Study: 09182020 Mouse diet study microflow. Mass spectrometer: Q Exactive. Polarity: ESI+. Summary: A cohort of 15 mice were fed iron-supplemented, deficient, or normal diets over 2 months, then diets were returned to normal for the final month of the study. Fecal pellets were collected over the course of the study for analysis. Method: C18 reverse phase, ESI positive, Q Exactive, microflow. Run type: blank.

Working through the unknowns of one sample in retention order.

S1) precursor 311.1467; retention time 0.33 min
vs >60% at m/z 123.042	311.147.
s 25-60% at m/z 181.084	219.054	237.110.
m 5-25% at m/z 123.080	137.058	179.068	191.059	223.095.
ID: C14H24NaO6+; most likely C14H24O6 as [M+Na]+. No structure assigned.
Assigned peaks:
m/z 137.058 C6H10NaO2+ loss of C8H14O4
m/z 179.068 C8H12NaO3+ loss of C6H12O3
m/z 181.084 C8H14NaO3+ loss of C6H10O3
m/z 223.095 C10H16NaO4+ loss of C4H8O2
m/z 237.110 C11H18NaO4+ loss of C3H6O2
m/z 311.147 C14H24NaO6+ (precursor)

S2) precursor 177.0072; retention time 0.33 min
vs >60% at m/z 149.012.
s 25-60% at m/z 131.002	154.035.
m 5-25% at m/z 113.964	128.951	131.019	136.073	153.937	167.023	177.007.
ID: Precursor loses CO to 149.012, CH2O2 to 131.002. Formula: undetermined. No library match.

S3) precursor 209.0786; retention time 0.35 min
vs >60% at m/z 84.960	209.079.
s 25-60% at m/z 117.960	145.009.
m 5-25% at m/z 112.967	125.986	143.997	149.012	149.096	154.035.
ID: Ion formula probably C9H14NaO4+. This spectrum alone may not be enough to confirm it. Much of the strong signal is not assigned to this ion.

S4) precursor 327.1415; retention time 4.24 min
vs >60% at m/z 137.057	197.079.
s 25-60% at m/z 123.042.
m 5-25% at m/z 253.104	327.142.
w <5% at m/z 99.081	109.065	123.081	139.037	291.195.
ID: C14H24NaO7+; most likely C14H24O7 as [M+Na]+. No structure assigned.
Assigned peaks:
m/z 137.057 C6H10NaO2+ loss of C8H14O5
m/z 197.079 C8H14NaO4+ loss of C6H10O3
m/z 327.142 C14H24NaO7+ (precursor)

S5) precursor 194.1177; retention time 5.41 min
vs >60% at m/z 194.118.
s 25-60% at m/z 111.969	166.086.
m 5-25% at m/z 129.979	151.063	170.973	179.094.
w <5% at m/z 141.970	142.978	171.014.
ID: Ion formula C11H16NO2+; adduct and structure open.
Assigned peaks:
m/z 151.063 C8H9NO2+•
m/z 166.086 C9H12NO2+ loss of C2H4
m/z 179.094 C10H13NO2+•
m/z 194.118 C11H16NO2+ (precursor)

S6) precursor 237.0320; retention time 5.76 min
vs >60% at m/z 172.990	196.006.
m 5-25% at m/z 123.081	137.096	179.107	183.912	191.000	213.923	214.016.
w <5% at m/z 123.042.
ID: Likely iron adduct ion: FeC9H13N2O2+.

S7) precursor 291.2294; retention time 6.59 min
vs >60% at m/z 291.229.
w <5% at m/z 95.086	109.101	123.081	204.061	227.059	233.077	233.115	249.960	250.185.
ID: Ion formula C17H32NaO2+; adduct and structure open. Another ion of the same compound would help confirm this.

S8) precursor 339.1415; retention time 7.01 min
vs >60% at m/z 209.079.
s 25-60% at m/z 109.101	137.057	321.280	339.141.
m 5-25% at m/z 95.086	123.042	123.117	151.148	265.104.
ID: C15H24NaO7+; most likely C15H24O7 as [M+Na]+. No structure assigned.
Assigned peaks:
m/z 95.086 C7H11+
m/z 109.101 C8H13+
m/z 123.117 C9H15+
m/z 137.057 C6H10NaO2+
m/z 151.148 C11H19+ loss of C4H5NaO7
m/z 209.079 C9H14NaO4+ loss of C6H10O3
m/z 339.141 C15H24NaO7+ (precursor)

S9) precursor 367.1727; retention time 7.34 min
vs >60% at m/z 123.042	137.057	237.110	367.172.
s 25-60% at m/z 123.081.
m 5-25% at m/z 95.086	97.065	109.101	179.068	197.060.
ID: Ion formula probably C17H28NaO7+.
Assigned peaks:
m/z 95.086 C7H11+
m/z 97.065 C6H9O+
m/z 109.101 C8H13+
m/z 137.057 C6H10NaO2+
m/z 179.068 C8H12NaO3+ loss of C9H16O4
m/z 197.060 C13H9O2+ loss of C4H19NaO5
m/z 237.110 C11H18NaO4+ loss of C6H10O3
m/z 367.172 C17H28NaO7+ (precursor)

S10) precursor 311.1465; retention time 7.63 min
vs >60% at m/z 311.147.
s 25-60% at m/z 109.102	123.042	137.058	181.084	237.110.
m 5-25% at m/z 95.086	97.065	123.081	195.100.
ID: C14H24NaO6+; most likely C14H24O6 as [M+Na]+. No structure assigned.
Assigned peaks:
m/z 95.086 C7H11+
m/z 97.065 C6H9O+
m/z 109.102 C8H13+
m/z 137.058 C6H10NaO2+ loss of C8H14O4
m/z 181.084 C8H14NaO3+ loss of C6H10O3
m/z 195.100 C9H16NaO3+ loss of C5H8O3
m/z 237.110 C11H18NaO4+ loss of C3H6O2
m/z 311.147 C14H24NaO6+ (precursor)

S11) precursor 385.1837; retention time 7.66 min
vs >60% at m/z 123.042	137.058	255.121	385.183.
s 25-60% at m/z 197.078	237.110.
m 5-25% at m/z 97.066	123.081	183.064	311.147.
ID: Ion formula probably C17H30NaO8+.
Assigned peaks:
m/z 97.066 C6H9O+
m/z 137.058 C6H10NaO2+
m/z 183.064 C7H12NaO4+
m/z 197.078 C8H14NaO4+ loss of C9H16O4
m/z 237.110 C11H18NaO4+ loss of C6H12O4
m/z 255.121 C11H20NaO5+ loss of C6H10O3
m/z 311.147 C14H24NaO6+ loss of C3H6O2
m/z 385.183 C17H30NaO8+ (precursor)

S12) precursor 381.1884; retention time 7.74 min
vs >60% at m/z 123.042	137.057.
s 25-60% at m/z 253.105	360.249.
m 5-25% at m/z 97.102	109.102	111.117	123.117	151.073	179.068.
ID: C18H30NaO7+; most likely C18H30O7 as [M+Na]+. No structure assigned.
Assigned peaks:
m/z 97.102 C7H13+
m/z 109.102 C8H13+
m/z 111.117 C8H15+
m/z 123.117 C9H15+
m/z 137.057 C6H10NaO2+
m/z 151.073 C7H12NaO2+
m/z 179.068 C8H12NaO3+
m/z 253.105 C11H18NaO5+ loss of C7H12O2

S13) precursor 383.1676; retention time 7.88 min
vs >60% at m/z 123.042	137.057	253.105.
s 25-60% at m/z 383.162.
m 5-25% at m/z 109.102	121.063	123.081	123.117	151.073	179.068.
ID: Ion formula probably C17H28NaO8+.
Assigned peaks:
m/z 109.102 C8H13+
m/z 121.063 C6H10NaO+
m/z 123.117 C9H15+
m/z 137.057 C6H10NaO2+
m/z 151.073 C7H12NaO2+
m/z 179.068 C8H12NaO3+
m/z 253.105 C11H18NaO5+ loss of C6H10O3

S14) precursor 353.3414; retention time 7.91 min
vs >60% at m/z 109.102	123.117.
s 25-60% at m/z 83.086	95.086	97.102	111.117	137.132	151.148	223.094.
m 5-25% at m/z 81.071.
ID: C23H45O2+; most likely C23H44O2 as [M+H]+. No structure assigned.
Assigned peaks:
m/z 81.071 C6H9+
m/z 83.086 C6H11+
m/z 95.086 C7H11+
m/z 97.102 C7H13+
m/z 109.102 C8H13+
m/z 111.117 C8H15+
m/z 123.117 C9H15+
m/z 137.132 C10H17+
m/z 151.148 C11H19+

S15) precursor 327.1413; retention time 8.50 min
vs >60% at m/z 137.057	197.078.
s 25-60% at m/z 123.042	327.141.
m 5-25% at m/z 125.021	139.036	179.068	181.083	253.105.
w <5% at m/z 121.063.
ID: C14H24NaO7+; most likely C14H24O7 as [M+Na]+. No structure assigned.
Assigned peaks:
m/z 121.063 C6H10NaO+
m/z 125.021 C4H6NaO3+
m/z 137.057 C6H10NaO2+ loss of C8H14O5
m/z 139.036 C5H8NaO3+ loss of C9H16O4
m/z 179.068 C8H12NaO3+ loss of C6H12O4
m/z 181.083 C8H14NaO3+ loss of C6H10O4
m/z 197.078 C8H14NaO4+ loss of C6H10O3
m/z 253.105 C11H18NaO5+ loss of C3H6O2
m/z 327.141 C14H24NaO7+ (precursor)

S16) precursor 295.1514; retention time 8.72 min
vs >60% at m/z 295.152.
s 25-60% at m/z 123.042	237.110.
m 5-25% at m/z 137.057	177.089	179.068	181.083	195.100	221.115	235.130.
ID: C14H24NaO5+; most likely C14H24O5 as [M+Na]+. No structure assigned.
Assigned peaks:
m/z 137.057 C6H10NaO2+ loss of C8H14O3
m/z 177.089 C9H14NaO2+ loss of C5H10O3
m/z 179.068 C8H12NaO3+ loss of C6H12O2
m/z 181.083 C8H14NaO3+ loss of C6H10O2
m/z 195.100 C9H16NaO3+ loss of C5H8O2
m/z 221.115 C11H18NaO3+ loss of C3H6O2
m/z 235.130 C12H20NaO3+ loss of C2H4O2
m/z 237.110 C11H18NaO4+ loss of C3H6O
m/z 295.152 C14H24NaO5+ (precursor)

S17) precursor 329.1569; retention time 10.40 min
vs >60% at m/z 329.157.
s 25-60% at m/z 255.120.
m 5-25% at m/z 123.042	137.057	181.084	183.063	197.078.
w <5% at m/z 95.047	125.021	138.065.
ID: C14H26NaO7+; most likely C14H26O7 as [M+Na]+. No structure assigned.
Assigned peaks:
m/z 95.047 C4H8NaO+
m/z 125.021 C4H6NaO3+
m/z 137.057 C6H10NaO2+ loss of C8H16O5
m/z 181.084 C8H14NaO3+ loss of C6H12O4
m/z 183.063 C7H12NaO4+ loss of C7H14O3
m/z 197.078 C8H14NaO4+ loss of C6H12O3
m/z 255.120 C11H20NaO5+ loss of C3H6O2
m/z 329.157 C14H26NaO7+ (precursor)
